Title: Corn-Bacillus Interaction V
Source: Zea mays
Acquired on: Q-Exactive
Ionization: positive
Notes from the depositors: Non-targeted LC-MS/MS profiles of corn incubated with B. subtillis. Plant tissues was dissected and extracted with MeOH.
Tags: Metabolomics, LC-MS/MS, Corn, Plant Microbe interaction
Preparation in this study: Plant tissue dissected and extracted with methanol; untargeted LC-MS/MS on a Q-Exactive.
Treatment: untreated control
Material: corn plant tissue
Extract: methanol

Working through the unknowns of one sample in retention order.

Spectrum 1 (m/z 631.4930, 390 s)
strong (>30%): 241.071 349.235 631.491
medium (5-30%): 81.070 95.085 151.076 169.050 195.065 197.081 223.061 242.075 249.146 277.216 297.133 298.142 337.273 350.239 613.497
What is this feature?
Best ion formula, uncertain: C37H68NaO6+.
Peak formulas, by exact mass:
- 81.070 C6H9+
- 95.085 C7H11+
- 151.076 C9H11O2+
- 169.050 C8H9O4+
- 195.065 C10H11O4+
- 197.081 C10H13O4+
- 249.146 C13H22NaO3+
- 277.216 C18H29O2+
- 349.235 C19H34NaO4+
- 631.491 C37H68NaO6+ (precursor)

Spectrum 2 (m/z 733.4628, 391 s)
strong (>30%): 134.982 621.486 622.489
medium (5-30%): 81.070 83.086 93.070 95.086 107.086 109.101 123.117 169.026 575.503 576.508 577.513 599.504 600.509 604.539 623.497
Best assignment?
Small ions: 123.117 C9H15+, 109.101 C8H13+, 107.086 C8H11+, 95.086 C7H11+, 93.070 C7H9+, 83.086 C6H11+, 81.070 C6H9+. Formula: undetermined. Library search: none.

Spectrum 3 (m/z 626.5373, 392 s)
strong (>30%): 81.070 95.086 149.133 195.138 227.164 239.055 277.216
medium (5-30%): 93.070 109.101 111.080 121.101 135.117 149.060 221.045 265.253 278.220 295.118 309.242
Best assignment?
C37H72NO6+; most likely C37H68O6 as [M+NH4]+. No structure assigned. Estimated probability 0.73.
Peak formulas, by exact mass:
- 81.070 C6H9+
- 93.070 C7H9+
- 95.086 C7H11+
- 109.101 C8H13+
- 111.080 C7H11O+
- 121.101 C9H13+
- 135.117 C10H15+
- 149.060 C9H9O2+
- 149.133 C11H17+
- 195.138 C12H19O2+
- 227.164 C13H23O3+
- 265.253 C18H33O+
- 277.216 C18H29O2+
- 309.242 C19H33O3+

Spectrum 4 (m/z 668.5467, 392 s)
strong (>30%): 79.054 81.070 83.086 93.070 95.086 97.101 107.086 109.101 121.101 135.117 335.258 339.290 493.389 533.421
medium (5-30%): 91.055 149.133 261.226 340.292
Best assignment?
Best ion formula, uncertain: C39H74NO7+.
Peak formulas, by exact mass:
- 79.054 C6H7+
- 81.070 C6H9+
- 83.086 C6H11+
- 91.055 C7H7+
- 93.070 C7H9+
- 95.086 C7H11+
- 97.101 C7H13+
- 107.086 C8H11+
- 109.101 C8H13+
- 121.101 C9H13+
- 135.117 C10H15+
- 149.133 C11H17+
- 335.258 C21H35O3+
- 339.290 C21H39O3+
- 493.389 C30H53O5+

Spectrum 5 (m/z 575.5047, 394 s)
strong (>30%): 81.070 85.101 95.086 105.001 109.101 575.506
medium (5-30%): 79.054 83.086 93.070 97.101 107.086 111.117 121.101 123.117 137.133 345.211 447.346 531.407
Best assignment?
Small ions: 137.133 C10H17+, 123.117 C9H15+, 121.101 C9H13+, 111.117 C8H15+, 109.101 C8H13+, 107.086 C8H11+, 97.101 C7H13+, 95.086 C7H11+, 93.070 C7H9+, 85.101 C6H13+, 83.086 C6H11+, 81.070 C6H9+, 79.054 C6H7+. Formula: undetermined. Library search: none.

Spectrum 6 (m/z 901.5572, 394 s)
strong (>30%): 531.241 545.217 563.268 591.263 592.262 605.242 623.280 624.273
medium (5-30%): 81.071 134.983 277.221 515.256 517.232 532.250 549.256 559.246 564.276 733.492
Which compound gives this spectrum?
Small ions: 81.071 C6H9+. Formula: undetermined. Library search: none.

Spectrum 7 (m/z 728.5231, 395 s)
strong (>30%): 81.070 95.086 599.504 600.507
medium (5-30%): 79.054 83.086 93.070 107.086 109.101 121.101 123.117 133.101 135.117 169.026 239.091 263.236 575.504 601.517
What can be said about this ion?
Likely CCCCCC=CCC=CCCCCCCCC(=O)OCC(COP(=O)(O)OC)OC(=O)CCCCCCCC=CCC=CCCCCC or a close isomer (C40H71O8P, [M+NH4]+). Estimated probability 0.72.
Peak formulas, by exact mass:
- 79.054 C6H7+
- 81.070 C6H9+
- 83.086 C6H11+
- 93.070 C7H9+
- 95.086 C7H11+
- 107.086 C8H11+
- 109.101 C8H13+
- 121.101 C9H13+
- 123.117 C9H15+
- 133.101 C10H13+
- 135.117 C10H15+
- 169.026 C4H10O5P+
- 239.091 C12H15O5+
- 263.236 C18H31O+
- 575.504 C37H67O4+
- 599.504 C39H67O4+
- 601.517 C39H69O4+
Ranked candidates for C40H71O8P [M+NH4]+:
- CCCCCC=CCC=CCCCCCCCC(=O)OCC(COP(=O)(O)OC)OC(=O)CCCCCCCC=CCC=CCCCCC (0.72)
- CCC=CCC=CCC=CCCCCCCCCCC(=O)OC(COC(=O)CCCCCCCC=CCCCCCC)COP(=O)(O)OC (0.03)
- none of these (0.25)

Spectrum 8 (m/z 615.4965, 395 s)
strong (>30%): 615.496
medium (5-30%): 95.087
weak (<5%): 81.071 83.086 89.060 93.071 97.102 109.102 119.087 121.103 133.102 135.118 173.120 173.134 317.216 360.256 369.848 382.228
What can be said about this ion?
Best ion formula, uncertain: C37H68NaO5+. This scan alone may not settle the call.

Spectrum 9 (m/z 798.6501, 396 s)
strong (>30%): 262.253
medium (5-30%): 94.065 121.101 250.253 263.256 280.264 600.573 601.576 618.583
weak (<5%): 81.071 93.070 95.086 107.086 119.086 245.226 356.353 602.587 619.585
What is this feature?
A weak lead: HexCer 40:2;O3, C46H87NO9, [M+H]+. Estimated probability 0.51.
Peak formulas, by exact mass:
- 81.071 C6H9+
- 93.070 C7H9+
- 94.065 C6H8N+
- 95.086 C7H11+
- 121.101 C9H13+
- 245.226 C18H29+
- 250.253 C17H32N+
- 262.253 C18H32N+
- 280.264 C18H34NO+
- 600.573 C40H74NO2+
- 601.576 C37H77O5+
- 618.583 C40H76NO3+
- 619.585 C44H75O+

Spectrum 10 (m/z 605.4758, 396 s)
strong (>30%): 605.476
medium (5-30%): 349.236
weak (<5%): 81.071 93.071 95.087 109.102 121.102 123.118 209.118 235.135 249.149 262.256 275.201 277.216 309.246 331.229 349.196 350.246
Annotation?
C35H66NaO6+; most likely C35H66O6 as [M+Na]+. No structure assigned. Estimated probability 0.80.
Peak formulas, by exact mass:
- 81.071 C6H9+
- 93.071 C7H9+
- 95.087 C7H11+
- 121.102 C9H13+
- 209.118 C12H17O3+
- 249.149 C15H21O3+
- 275.201 C18H27O2+
- 277.216 C18H29O2+
- 349.236 C19H34NaO4+
- 605.476 C35H66NaO6+ (precursor)

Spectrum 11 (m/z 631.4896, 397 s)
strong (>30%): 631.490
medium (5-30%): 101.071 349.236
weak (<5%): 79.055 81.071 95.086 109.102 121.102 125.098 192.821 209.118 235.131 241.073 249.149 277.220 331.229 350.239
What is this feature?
C37H68NaO6+; most likely C37H68O6 as [M+Na]+. No structure assigned. Estimated probability 0.71.
Peak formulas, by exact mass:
- 81.071 C6H9+
- 95.086 C7H11+
- 109.102 C8H13+
- 121.102 C9H13+
- 209.118 C12H17O3+
- 235.131 C12H20NaO3+
- 249.149 C15H21O3+
- 331.229 C21H31O3+
- 631.490 C37H68NaO6+ (precursor)

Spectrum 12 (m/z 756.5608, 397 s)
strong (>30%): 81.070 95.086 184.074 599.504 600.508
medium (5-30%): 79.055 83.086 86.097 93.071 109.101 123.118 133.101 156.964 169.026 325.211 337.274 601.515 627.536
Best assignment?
Small ions: 133.101 C10H13+, 109.101 C8H13+, 95.086 C7H11+, 93.071 C7H9+, 86.097 C5H12N+, 83.086 C6H11+, 81.070 C6H9+, 79.055 C6H7+. Candidate ion formulas, none certain: C40H79NNaO10+ (90% of fragment height). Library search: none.

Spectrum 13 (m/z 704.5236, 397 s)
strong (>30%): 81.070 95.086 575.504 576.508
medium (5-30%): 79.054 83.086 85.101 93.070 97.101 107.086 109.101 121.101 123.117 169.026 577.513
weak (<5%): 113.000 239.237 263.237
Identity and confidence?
C38H75NO8P+; most likely C38H71O8P as [M+NH4]+. No structure assigned. Likely class: Glycerophospholipids. Estimated probability 0.97.
Peak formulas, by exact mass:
- 79.054 C6H7+
- 81.070 C6H9+
- 83.086 C6H11+
- 85.101 C6H13+
- 93.070 C7H9+
- 95.086 C7H11+
- 97.101 C7H13+
- 107.086 C8H11+
- 109.101 C8H13+
- 113.000 CH6O4P+
- 121.101 C9H13+
- 123.117 C9H15+
- 169.026 C4H10O5P+
- 239.237 C16H31O+
- 263.237 C18H31O+
- 575.504 C37H67O4+
Ranked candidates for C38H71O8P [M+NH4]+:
- CCCCCC=CCC=CCCCCCCCC(=O)OC(COC(=O)CCCCCCCCCCCCCCC)COP(=O)(O)OC (0.30)
- CCCCCC=CCC=CCCCCCCCC(=O)OCC(COP(=O)(O)OC)OC(=O)CCCCCCCCCCCCCCC (in silico) (0.04)
- none of these (0.66)

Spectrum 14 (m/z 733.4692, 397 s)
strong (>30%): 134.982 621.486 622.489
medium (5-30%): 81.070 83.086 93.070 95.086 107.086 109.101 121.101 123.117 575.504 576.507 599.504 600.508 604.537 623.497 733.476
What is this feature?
Small ions: 123.117 C9H15+, 121.101 C9H13+, 109.101 C8H13+, 107.086 C8H11+, 95.086 C7H11+, 93.070 C7H9+, 83.086 C6H11+, 81.070 C6H9+. Formula: undetermined. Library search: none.

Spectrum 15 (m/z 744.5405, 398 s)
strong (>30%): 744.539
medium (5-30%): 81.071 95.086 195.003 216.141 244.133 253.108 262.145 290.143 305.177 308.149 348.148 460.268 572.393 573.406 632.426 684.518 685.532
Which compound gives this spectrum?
Losses from the precursor: C2H4O2 to 684.518. Small ions: 95.086 C7H11+, 81.071 C6H9+. Formula: undetermined. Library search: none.
